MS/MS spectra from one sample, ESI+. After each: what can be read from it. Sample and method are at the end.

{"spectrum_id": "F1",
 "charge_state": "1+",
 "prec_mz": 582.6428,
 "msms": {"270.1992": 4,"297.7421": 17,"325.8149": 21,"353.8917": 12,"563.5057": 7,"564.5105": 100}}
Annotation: Likely inorganic or metal-containing ion. Eluted at 69.4 min.

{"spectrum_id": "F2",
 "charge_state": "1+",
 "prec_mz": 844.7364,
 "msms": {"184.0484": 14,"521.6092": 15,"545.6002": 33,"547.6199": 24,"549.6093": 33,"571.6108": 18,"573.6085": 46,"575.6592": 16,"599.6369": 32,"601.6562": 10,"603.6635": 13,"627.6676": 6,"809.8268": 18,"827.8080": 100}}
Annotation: Tentative composition C53H98NO6+. This scan alone may not settle the call. Eluted at 69.2 min.

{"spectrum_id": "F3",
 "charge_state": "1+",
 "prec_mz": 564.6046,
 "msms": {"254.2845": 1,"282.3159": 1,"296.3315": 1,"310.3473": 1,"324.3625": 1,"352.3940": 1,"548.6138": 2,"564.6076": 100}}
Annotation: Tentative composition C38H78NO+. Eluted at 69.1 min.
Peak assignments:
- m/z 254.2845 C17H36N+
- m/z 282.3159 C19H40N+
- m/z 296.3315 C20H42N+
- m/z 310.3473 C21H44N+
- m/z 324.3625 C22H46N+
- m/z 352.3940 C24H50N+
- m/z 564.6076 C38H78NO+ precursor

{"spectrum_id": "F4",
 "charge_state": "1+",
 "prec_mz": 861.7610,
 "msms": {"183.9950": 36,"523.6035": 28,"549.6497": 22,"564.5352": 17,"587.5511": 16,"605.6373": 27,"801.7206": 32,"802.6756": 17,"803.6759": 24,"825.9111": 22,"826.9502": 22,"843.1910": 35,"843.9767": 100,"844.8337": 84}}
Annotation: Tentative composition C53H101N2O6+. This ion alone may not settle the call. Eluted at 69.8 min.

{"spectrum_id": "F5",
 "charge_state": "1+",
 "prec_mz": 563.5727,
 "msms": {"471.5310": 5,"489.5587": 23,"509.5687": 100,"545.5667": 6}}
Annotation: Tentative composition C38H75O2+. This scan alone may not settle the call. Eluted at 68.9 min.

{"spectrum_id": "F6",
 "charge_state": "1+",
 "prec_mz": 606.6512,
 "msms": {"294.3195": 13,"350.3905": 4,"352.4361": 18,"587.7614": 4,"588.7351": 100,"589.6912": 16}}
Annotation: Likely inorganic or metal-containing ion. This scan alone may not settle the call. Eluted at 70.0 min.

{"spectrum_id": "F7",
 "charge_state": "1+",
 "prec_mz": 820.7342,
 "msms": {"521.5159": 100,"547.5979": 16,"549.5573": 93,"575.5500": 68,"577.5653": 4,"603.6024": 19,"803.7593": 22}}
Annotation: Tentative composition C51H98NO6+. Eluted at 69.6 min.
Peak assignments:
- m/z 549.5573 C37H73O2+

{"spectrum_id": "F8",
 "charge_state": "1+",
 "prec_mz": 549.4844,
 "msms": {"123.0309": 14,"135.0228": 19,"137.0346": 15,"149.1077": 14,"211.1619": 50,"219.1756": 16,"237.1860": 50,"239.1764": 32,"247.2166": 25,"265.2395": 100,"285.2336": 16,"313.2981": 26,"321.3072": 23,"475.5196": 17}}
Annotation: The ion is C35H65O4+. This scan alone may not settle the call. Eluted at 69.6 min.

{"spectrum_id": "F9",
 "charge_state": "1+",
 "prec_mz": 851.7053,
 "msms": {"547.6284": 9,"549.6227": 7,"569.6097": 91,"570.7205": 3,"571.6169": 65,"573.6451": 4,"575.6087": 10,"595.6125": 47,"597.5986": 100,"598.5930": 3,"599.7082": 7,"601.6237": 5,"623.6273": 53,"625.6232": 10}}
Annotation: Likely formula C53H96O6 ([M+Na]+, ion C53H96NaO6+). Class: Glycerolipids. This scan alone may not settle the call. Eluted at 69.9 min.
Peak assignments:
- m/z 597.5986 C42H77O+
- m/z 601.6237 C40H82NaO+
- m/z 625.6232 C42H82NaO+

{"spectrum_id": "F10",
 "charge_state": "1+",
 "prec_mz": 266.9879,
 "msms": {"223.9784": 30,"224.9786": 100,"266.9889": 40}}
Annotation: Likely inorganic or metal-containing ion. Eluted at 68.9 min.

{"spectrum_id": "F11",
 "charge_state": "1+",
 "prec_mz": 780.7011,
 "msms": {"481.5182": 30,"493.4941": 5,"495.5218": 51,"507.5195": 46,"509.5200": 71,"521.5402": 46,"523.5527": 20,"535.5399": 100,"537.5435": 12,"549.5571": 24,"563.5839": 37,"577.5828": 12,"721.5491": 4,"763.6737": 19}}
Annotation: Tentative composition C48H94NO6+. This scan alone may not settle the call. Eluted at 69.1 min.

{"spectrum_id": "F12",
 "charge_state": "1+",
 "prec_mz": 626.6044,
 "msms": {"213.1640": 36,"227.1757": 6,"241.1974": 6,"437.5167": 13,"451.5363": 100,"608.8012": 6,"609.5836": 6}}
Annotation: Tentative composition C39H80NO4+. Eluted at 68.7 min.

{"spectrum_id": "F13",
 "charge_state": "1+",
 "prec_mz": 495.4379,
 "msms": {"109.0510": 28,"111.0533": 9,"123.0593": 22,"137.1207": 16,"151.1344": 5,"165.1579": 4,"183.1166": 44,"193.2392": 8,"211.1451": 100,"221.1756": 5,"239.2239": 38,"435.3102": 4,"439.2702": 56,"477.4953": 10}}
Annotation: The ion is C31H59O4+. This scan alone may not settle the call. Much of the strong signal is not assigned to this ion. Eluted at 69.6 min.

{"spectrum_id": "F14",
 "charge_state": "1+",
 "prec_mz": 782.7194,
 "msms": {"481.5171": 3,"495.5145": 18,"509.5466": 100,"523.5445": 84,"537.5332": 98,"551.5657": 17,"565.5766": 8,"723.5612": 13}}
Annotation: Tentative composition C48H96NO6+. Eluted at 70.0 min.

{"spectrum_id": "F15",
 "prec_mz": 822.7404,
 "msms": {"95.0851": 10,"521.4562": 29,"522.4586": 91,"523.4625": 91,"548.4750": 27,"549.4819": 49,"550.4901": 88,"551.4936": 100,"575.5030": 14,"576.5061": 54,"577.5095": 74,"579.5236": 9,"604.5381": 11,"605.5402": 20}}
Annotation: Tentative composition C51H98NO6+. The selected precursor is its M+2 isotope peak. Eluted at 69.7 min.

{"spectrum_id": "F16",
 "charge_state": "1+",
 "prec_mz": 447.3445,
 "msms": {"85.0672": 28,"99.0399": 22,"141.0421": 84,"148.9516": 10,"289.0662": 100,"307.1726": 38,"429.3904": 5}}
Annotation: Tentative composition C28H47O4+. This scan alone may not settle the call. Much of the strong signal is not assigned to this ion. Eluted at 69.5 min.

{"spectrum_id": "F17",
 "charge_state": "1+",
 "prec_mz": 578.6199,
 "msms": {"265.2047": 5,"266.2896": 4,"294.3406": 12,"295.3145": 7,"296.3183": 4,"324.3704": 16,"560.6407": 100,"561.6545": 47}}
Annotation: The ion is C39H80NO+. This scan alone may not settle the call. Eluted at 68.8 min.

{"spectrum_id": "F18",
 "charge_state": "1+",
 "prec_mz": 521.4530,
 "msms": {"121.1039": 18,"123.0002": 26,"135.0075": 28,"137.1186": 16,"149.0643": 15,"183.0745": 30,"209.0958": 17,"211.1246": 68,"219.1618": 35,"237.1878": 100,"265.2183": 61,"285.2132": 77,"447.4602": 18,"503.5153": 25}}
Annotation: The ion is C33H61O4+. This scan alone may not settle the call. Much of the strong signal is not assigned to this ion. Eluted at 69.7 min.

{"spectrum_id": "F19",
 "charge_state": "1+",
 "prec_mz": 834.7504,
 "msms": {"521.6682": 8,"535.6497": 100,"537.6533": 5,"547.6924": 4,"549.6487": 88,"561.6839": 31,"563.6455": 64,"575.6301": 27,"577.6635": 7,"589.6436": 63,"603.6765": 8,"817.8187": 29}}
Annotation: Tentative composition C52H100NO6+. This scan alone may not settle the call. Eluted at 70.0 min.

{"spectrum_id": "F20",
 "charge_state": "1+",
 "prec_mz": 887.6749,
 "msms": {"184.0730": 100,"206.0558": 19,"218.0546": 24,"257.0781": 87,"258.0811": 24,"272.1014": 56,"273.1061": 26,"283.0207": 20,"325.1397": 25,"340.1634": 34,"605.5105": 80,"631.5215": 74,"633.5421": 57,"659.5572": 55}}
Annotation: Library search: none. No formula scored well. Eluted at 69.5 min.

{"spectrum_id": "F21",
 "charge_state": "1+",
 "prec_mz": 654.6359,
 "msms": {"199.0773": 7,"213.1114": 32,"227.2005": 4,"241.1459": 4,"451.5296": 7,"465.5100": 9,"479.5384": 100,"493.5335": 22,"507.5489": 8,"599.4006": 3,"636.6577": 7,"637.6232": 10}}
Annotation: Tentative composition C41H84NO4+. Eluted at 69.9 min.

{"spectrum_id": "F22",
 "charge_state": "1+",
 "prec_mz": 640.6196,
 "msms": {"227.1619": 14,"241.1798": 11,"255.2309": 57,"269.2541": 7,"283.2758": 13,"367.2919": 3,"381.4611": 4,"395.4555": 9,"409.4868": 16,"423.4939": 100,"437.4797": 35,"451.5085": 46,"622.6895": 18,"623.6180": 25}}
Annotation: Tentative composition C40H82NO4+. Eluted at 69.2 min.
Peak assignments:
- m/z 241.1798 C14H25O3+
- m/z 255.2309 C16H31O2+
- m/z 423.4939 C30H63+

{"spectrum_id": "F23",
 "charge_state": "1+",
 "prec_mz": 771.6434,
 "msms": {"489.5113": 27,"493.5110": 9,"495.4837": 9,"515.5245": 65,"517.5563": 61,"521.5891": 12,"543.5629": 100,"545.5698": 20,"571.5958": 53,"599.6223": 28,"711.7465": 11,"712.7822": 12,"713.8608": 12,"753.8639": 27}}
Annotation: The ion is C47H88NaO6+. This scan alone may not settle the call. Eluted at 68.8 min.

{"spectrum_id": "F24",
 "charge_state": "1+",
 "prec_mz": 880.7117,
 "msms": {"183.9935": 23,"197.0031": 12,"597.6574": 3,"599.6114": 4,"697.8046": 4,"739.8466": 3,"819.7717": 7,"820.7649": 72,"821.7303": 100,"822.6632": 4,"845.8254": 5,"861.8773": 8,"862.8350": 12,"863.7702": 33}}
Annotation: Tentative composition C52H99NO7P+. This scan alone may not settle the call. Eluted at 69.3 min.

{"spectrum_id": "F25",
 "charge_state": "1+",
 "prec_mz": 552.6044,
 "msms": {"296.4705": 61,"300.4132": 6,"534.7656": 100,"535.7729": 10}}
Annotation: Likely inorganic or metal-containing ion. Eluted at 69.2 min.

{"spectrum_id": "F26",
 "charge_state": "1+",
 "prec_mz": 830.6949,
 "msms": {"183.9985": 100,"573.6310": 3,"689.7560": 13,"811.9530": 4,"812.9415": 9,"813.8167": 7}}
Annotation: Tentative composition C48H97NO7P+. Eluted at 68.9 min.

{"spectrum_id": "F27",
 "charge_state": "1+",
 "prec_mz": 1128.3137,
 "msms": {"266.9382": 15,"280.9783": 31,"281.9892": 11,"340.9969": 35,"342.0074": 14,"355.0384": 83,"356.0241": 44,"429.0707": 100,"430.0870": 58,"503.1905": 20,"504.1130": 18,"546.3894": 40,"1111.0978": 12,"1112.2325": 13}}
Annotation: Likely siloxane background ion. This scan alone may not settle the call. Eluted at 69.0 min.

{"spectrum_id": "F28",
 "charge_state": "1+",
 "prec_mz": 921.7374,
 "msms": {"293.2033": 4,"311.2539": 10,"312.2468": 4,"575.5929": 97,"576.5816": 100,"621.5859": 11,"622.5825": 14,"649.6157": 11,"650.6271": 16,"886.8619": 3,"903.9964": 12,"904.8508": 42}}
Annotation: Tentative composition C54H102N2O7P+. This ion alone may not settle the call. Eluted at 69.4 min.

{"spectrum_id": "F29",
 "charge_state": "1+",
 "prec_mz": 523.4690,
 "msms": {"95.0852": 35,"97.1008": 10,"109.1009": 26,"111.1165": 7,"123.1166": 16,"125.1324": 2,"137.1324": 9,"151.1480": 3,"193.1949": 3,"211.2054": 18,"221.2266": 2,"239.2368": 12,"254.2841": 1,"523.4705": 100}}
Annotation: Tentative composition C33H63O4+. Eluted at 69.6 min.
Peak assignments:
- m/z 95.0852 C7H11+
- m/z 97.1008 C7H13+
- m/z 109.1009 C8H13+
- m/z 111.1165 C8H15+
- m/z 123.1166 C9H15+
- m/z 125.1324 C9H17+
- m/z 137.1324 C10H17+
- m/z 151.1480 C11H19+
- m/z 193.1949 C14H25+
- m/z 211.2054 C14H27O+
- m/z 221.2266 C16H29+
- m/z 239.2368 C16H31O+
- m/z 523.4705 C33H63O4+ precursor

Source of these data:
Source: Homo sapiens
Mass spectrometer: LTQ Orbitrap Velos
Study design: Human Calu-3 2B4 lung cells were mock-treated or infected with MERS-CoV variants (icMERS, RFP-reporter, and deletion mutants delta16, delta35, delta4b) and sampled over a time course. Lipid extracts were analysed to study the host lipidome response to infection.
Preparation in this study: MPLEx chloroform/methanol extraction; lipid (organic) phase dried and analysed by LC-MS/MS in positive mode on an LTQ Orbitrap Velos.
Method: lipidomics, positive mode
Time: 12 hours
Treatment: icMERS-CoV infection
Material: Calu-3 2B4 cells
Project: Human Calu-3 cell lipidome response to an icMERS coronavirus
